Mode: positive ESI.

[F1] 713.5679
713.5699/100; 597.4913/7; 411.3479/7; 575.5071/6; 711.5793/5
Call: Best ion formula, uncertain: C43H78NaO6+. This scan alone may not settle the call. Retention time: 671 s.

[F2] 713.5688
713.5688/100 [C43H78NaO6+ precursor]; 409.3327/9 [C25H45O4+]; 431.3122/5 [C25H44NaO4+]; 411.3448/4 [C23H48NaO4+]; 433.3350/4
Call: Best ion formula, uncertain: C43H78NaO6+. Confidence 0.81. Retention time: 672 s.

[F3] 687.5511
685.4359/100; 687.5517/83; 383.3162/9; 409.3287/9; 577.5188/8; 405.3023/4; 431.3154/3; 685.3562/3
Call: Composition C41H76NaO6+; not identified further. Retention time: 702 s.

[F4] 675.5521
675.5539/100 [C40H76NaO6+ precursor]; 411.3467/9 [C25H47O4+]; 673.5425/8; 383.3175/8 [C23H43O4+]; 419.3116/7 [C24H44NaO4+]; 397.3326/6 [C24H45O4+]; 537.4870/6; 425.3686/4; 398.3314/4
Call: Best ion formula, uncertain: C40H76NaO6+. Retention time: 711 s.

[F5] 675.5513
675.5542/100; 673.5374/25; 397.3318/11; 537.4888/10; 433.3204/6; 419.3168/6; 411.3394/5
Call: Best ion formula, uncertain: C40H76NaO6+. Retention time: 713 s.

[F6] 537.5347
282.2786/100 [C18H36NO+]; 283.2817/20; 281.2943/17 [C18H37N2+]; 299.3040/16; 300.3092/4
Call: [M+H]+ of C34H68N2O2; a weak lead is N-[2-(hexadecanoylamino)ethyl]hexadecanamide, CCCCCCCCCCCCCCCC(=O)NCCNC(=O)CCCCCCCCCCCCCCC or something close to it. Likely class: Fatty Acyls. Confidence 0.68. Retention time: 715 s.
Chance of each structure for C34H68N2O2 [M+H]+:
N-[2-(hexadecanoylamino)ethyl]hexadecanamide, CCCCCCCCCCCCCCCC(=O)NCCNC(=O)CCCCCCCCCCCCCCC, p=0.68
not listed, p=0.32

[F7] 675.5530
675.5533/100 [C40H76NaO6+ precursor]; 397.3307/7; 565.5165/7; 411.3503/6; 419.3100/5; 383.3137/4 [C21H44NaO4+]; 369.2999/4 [C22H41O4+]; 566.5206/4; 433.3246/4; 587.4929/3; 447.3400/3; 123.1163/3 [C9H15+]; 425.3620/2; 405.2937/2; 481.4251/2
Call: Likely formula C40H76O6 ([M+Na]+, ion C40H76NaO6+). Likely class: Glycerolipids. Confidence 0.90. Retention time: 723 s.

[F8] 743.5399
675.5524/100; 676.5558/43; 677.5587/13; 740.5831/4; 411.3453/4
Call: Formula candidates: C44H75N2O5S+ 0.09. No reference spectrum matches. Retention time: 723 s.

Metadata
Acquired on: maXis
Study design: Metabolite profiling of commercial and homemade yogurts, milk with yogurt culture, and organic milk from a food metabolomics class project. Samples differ by product type and brand, with a few runs of solvent blanks and standards.
Sample metadata: run type: blank; method: C18 reverse phase, positive ESI, maXis Impact
Study: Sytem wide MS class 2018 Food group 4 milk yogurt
